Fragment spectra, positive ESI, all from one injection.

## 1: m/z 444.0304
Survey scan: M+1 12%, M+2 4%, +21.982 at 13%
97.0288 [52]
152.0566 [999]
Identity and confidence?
Assigned ions: 152.0566 C5H6N5O+, 97.0288 C5H5O2+. Likely Guanosine diphosphate, Nc1nc(=O)c2ncn(C3OC(COP(=O)(O)OP(=O)(O)O)C(O)C3O)c2[nH]1 (C10H15N5O11P2, [M+H]+). Estimated probability 0.74. Eluted at 10.7 min. CE 35.
Candidates for C10H15N5O11P2 [M+H]+, with the chance of each: Guanosine diphosphate, Nc1nc(=O)c2ncn(C3OC(COP(=O)(O)OP(=O)(O)O)C(O)C3O)c2[nH]1: 0.74; something else: 0.26

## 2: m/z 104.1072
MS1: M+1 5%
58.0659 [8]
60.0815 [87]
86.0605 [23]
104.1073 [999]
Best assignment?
Main product ions: 60.0815 C3H10N+, 58.0659 C3H8N+. Likely Choline, C[N+](C)(C)CCO (C5H14NO, [M]+). Estimated probability 0.89. Eluted at 10.9 min. CE 35.
Candidates for C5H14NO [M]+, with the chance of each: Choline, C[N+](C)(C)CCO: 0.89; something else: 0.11

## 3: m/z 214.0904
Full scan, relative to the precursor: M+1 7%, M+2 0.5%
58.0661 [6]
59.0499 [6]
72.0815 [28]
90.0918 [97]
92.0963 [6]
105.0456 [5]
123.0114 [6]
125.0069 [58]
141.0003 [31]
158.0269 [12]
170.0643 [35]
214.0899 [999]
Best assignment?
Tentative composition C7H18NO4S+. What was isolated is the M+2 isotope of that ion. Eluted at 11.1 min. CE 35.

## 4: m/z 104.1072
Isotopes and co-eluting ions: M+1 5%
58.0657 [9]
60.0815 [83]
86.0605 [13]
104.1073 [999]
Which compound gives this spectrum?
Losses from the precursor: C2H6O to 58.0657. Assigned ions: 60.0815 C3H10N+, 58.0657 C3H8N+. Likely Choline, C[N+](C)(C)CCO (C5H14NO, [M]+). Likely class: Organonitrogen compounds. Estimated probability 0.89. Eluted at 10.2 min. CE 35.
Candidates for C5H14NO [M]+, with the chance of each: Choline, C[N+](C)(C)CCO: 0.89; something else: 0.11

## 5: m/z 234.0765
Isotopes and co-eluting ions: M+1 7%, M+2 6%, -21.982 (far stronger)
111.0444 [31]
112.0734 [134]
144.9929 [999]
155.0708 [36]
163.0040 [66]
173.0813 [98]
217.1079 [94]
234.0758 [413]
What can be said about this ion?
Peaks explained: 144.9929 C3H6NaO3S+, 112.0734 C4H11NNaO+. Tentatively C[N+](C)(CCO)CCCS(=O)(=O)[O-] (C7H17NO4S, [M+Na]+). Likely class: Organic sulfonic acids and derivatives. Estimated probability 0.59. Eluted at 10.8 min. CE 35.
Candidates for C7H17NO4S [M+Na]+, with the chance of each: C[N+](C)(CCO)CCCS(=O)(=O)[O-]: 0.59; something else: 0.41

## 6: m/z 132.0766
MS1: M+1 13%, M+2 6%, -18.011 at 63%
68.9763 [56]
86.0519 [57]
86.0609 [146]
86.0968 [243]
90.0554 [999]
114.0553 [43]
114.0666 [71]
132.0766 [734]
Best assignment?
Tentative formulas, best first: C4H10N3O2+ (58% of fragment height). If right, neutral C4H9N3O2, [M+H]+. Assuming C4H10N3O2+: fragment formulas: 114.0666 C4H8N3O+, 90.0554 C3H8NO2+. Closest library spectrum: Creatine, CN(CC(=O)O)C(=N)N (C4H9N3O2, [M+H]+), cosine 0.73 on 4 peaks; too weak to name it. Eluted at 10.8 min. CE 35.

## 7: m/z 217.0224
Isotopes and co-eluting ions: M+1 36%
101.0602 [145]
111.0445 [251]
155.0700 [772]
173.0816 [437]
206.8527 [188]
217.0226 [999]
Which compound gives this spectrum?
Tentative composition C6H8NaO7+. What was isolated is the M+2 isotope of that ion. Eluted at 10.7 min. CE 35.

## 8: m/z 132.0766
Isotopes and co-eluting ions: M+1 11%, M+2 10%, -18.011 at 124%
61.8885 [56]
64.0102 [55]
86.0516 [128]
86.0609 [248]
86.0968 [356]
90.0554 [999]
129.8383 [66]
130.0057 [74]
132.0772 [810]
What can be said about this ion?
Fragments with one fitting formula: 90.0554 C3H8NO2+, 86.0609 C4H8NO+. Eluted at 10.4 min. CE 35.

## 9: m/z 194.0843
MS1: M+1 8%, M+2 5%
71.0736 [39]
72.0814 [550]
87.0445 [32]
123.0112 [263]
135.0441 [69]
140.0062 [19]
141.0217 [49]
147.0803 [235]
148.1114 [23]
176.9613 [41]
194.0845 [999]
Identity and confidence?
Main product ions: 123.0112 C3H7O3S+, 87.0445 C4H7O2+, 72.0814 C4H10N+. Tentative composition C7H16NO3S+. Estimated probability 0.77. Eluted at 10.9 min. CE 35.

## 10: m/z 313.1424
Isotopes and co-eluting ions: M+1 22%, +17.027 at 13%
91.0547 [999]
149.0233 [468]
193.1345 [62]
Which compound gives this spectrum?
Peaks explained: 149.0233 C8H5O3+, 91.0547 C7H7+. Likely Benzyl butyl phthalate, CCCCOC(=O)c1ccccc1C(=O)OCc1ccccc1 or a close isomer (C19H20O4, [M+H]+). Likely class: Benzene and substituted derivatives. Estimated probability 0.86. Eluted at 10.4 min. CE 35.
Candidates for C19H20O4 [M+H]+, with the chance of each: Benzyl butyl phthalate, CCCCOC(=O)c1ccccc1C(=O)OCc1ccccc1: 0.86; something else: 0.14

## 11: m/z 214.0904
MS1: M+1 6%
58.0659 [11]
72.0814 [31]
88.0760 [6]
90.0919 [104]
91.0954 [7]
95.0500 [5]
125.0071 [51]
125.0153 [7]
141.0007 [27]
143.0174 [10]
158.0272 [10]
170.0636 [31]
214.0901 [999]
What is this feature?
Tentative composition C7H18NO4S+. What was isolated is the M+2 isotope of that ion. Estimated probability 0.87. Eluted at 10.5 min. CE 35.

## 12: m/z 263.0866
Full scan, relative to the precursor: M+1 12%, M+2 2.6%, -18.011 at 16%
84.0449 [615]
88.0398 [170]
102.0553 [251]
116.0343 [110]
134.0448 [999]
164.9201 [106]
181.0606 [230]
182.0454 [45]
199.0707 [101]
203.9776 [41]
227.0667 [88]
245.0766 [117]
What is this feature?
Losses from the precursor: H2O to 245.0766, CH2O2 + H2O to 199.0707, C5H7NO3 to 134.0448. Fragment formulas: 245.0766 C9H13N2O6+, 181.0606 C8H9N2O3+, 134.0448 C4H8NO4+, 102.0553 C4H8NO2+, 88.0398 C3H6NO2+, 84.0449 C4H6NO+. Likely NC(CCC(=O)O)C(=O)NC(CC(=O)O)C(=O)O or a close isomer (C9H14N2O7, [M+H]+). Likely class: Carboxylic acids and derivatives. Estimated probability 0.70. Eluted at 10.4 min. CE 35.
Candidates for C9H14N2O7 [M+H]+, with the chance of each: NC(CCC(=O)O)C(=O)NC(CC(=O)O)C(=O)O: 0.70; Glutamylaspartate, NC(CCC(=O)NC(CC(=O)O)C(=O)O)C(=O)O: 0.07; something else: 0.23

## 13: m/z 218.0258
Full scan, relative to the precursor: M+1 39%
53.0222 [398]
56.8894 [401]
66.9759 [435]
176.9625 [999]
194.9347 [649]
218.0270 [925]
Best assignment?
Likely inorganic or metal-containing ion. Estimated probability 0.65. Eluted at 10.8 min. CE 35.

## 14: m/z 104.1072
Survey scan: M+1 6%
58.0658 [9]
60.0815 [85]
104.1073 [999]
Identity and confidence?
Losses from the precursor: C2H6O to 58.0658. Fragment formulas: 60.0815 C3H10N+, 58.0658 C3H8N+. Tentative composition C5H14NO+. Estimated probability 0.70. Eluted at 10.5 min. CE 35.

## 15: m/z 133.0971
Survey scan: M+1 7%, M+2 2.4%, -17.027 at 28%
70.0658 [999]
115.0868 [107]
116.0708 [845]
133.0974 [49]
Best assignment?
Losses from the precursor: NH3 to 116.0708, H2O to 115.0868. Fragments: 116.0708 C5H10NO2+, 115.0868 C5H11N2O+, 70.0658 C4H8N+. Likely Ornithine, NCCCC(N)C(=O)O (C5H12N2O2, [M+H]+). Likely class: Carboxylic acids and derivatives. Estimated probability 0.83. Eluted at 11.0 min. CE 35.
Candidates for C5H12N2O2 [M+H]+, with the chance of each: Ornithine, NCCCC(N)C(=O)O: 0.83; something else: 0.17

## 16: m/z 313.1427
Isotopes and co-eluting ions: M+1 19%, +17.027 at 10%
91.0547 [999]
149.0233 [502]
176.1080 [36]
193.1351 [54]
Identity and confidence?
Peaks explained: 149.0233 C8H5O3+, 91.0547 C7H7+. Likely Benzyl butyl phthalate, CCCCOC(=O)c1ccccc1C(=O)OCc1ccccc1 or a close isomer (C19H20O4, [M+H]+). Estimated probability 0.86. Eluted at 11.0 min. CE 35.
Candidates for C19H20O4 [M+H]+, with the chance of each: Benzyl butyl phthalate, CCCCOC(=O)c1ccccc1C(=O)OCc1ccccc1: 0.86; something else: 0.14

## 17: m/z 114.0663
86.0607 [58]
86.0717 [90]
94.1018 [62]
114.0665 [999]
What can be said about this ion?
Losses from the precursor: CO to 86.0717. Tentative composition C4H8N3O+. Eluted at 10.3 min. CE 35.

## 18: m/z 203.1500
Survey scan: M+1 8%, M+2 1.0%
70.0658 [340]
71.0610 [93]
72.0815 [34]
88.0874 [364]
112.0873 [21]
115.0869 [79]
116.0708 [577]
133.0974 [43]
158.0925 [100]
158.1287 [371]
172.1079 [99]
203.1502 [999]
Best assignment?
Losses from the precursor: CH5N to 172.1079, CH3NO to 158.1287, C2H7N to 158.0925. Fragments: 158.1287 C7H16N3O+, 116.0708 C5H10NO2+, 88.0874 C3H10N3+. Tentatively Symmetric dimethylarginine, CN=C(NC)NCCCC(N)C(=O)O (C8H18N4O2, [M+H]+). Likely class: Carboxylic acids and derivatives. Estimated probability 0.53. Eluted at 10.6 min. CE 35.
Candidates for C8H18N4O2 [M+H]+, with the chance of each: Symmetric dimethylarginine, CN=C(NC)NCCCC(N)C(=O)O: 0.53; N,N-dimethylarginine, [H]N=C(NCCCC(N)C(=O)O)N(C)C: 0.12; something else: 0.35

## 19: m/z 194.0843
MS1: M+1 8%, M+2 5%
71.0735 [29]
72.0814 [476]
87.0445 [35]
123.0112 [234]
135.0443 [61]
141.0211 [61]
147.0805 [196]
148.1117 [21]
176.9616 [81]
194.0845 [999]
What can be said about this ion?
Main product ions: 123.0112 C3H7O3S+, 72.0814 C4H10N+. Tentative composition C7H16NO3S+. Estimated probability 0.77. Eluted at 10.5 min. CE 35.

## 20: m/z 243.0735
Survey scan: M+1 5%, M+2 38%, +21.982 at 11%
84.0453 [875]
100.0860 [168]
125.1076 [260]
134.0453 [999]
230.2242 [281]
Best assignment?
Fragments with one fitting formula: 84.0453 C4H6NO+. Eluted at 10.3 min. CE 35.

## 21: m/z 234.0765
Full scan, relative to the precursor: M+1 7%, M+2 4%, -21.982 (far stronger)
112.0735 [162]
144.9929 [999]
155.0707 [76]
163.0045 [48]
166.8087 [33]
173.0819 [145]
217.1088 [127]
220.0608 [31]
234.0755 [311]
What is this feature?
Fragments: 163.0045 C3H8NaO4S+, 144.9929 C3H6NaO3S+, 112.0735 C4H11NNaO+. Tentatively C[N+](C)(CCO)CCCS(=O)(=O)[O-] (C7H17NO4S, [M+Na]+). Likely class: Organic sulfonic acids and derivatives. Estimated probability 0.59. Eluted at 10.3 min. CE 35.
Candidates for C7H17NO4S [M+Na]+, with the chance of each: C[N+](C)(CCO)CCCS(=O)(=O)[O-]: 0.59; something else: 0.41

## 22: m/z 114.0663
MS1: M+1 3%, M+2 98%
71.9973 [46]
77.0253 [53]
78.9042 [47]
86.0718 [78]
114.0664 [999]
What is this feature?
Losses from the precursor: CO to 86.0718. Tentative composition C4H8N3O+. Eluted at 10.7 min. CE 35.

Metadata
Species: Mus musculus
Mass spectrometer: Thermo Q Exactive Orbitrap
Study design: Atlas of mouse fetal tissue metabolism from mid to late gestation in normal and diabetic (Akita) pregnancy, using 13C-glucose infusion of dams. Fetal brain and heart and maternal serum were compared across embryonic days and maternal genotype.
Genotype: wild type dam
Material: fetal brain
Health: normal pregnancy (euglycemic)
Treatment: 13C-glucose infusion of dam for 3 hours
Time: embryonic day 15
Dataset: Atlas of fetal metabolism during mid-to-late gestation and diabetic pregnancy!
